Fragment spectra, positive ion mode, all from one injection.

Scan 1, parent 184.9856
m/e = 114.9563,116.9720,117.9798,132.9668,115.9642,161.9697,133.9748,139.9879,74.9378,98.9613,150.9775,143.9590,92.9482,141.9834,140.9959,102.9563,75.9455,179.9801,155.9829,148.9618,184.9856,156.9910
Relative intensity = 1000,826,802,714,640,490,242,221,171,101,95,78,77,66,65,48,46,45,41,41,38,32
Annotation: Reads as inorganic or metal-containing ion. Estimated probability 0.80. Observed at 6.2 min.

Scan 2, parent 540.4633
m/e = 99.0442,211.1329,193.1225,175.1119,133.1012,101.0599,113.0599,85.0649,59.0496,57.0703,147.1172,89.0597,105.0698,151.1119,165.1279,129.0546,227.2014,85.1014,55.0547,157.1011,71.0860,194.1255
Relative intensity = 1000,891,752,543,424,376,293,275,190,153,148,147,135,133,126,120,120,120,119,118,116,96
label = C5H7O2+,C12H19O3+,C12H17O2+,C12H15O+,C10H13+,C5H9O2+,C6H9O2+,C5H9O+,C3H7O+,C4H9+,C11H15+,-,C8H9+,C10H15O+,C11H17O+,C6H9O3+,C14H27O2+,C6H13+,C4H7+,C12H13+,C5H11+,-
Annotation: Tentative composition C32H62NO5+. Estimated probability 0.58. Observed at 6.2 min.

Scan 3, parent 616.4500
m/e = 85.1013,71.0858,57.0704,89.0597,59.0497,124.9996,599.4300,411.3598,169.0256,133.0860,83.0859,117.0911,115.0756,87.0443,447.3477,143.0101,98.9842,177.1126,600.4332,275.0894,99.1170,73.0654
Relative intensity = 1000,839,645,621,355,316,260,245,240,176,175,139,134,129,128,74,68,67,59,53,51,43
label = C6H13+,C5H11+,C4H9+,C4H9O2+,C3H7O+,C2H6O4P+,C30H64O9P+ loss of NH3,-,C4H10O5P+,C6H13O3+,C6H11+,C6H13O2+,C6H11O2+,C4H7O2+,-,C2H8O5P+,H4O4P+,C8H17O4+,-,C8H20O8P+,C7H15+,C4H9O+
Annotation: Tentative composition C30H67NO9P+. A better scan would help confirm this. Estimated probability 0.69. Observed at 6.2 min.

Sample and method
Mass spectrometer: Q Exactive
Method: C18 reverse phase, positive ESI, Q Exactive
Run type: medium control
Extract: ethanol-water (9:1)
Repository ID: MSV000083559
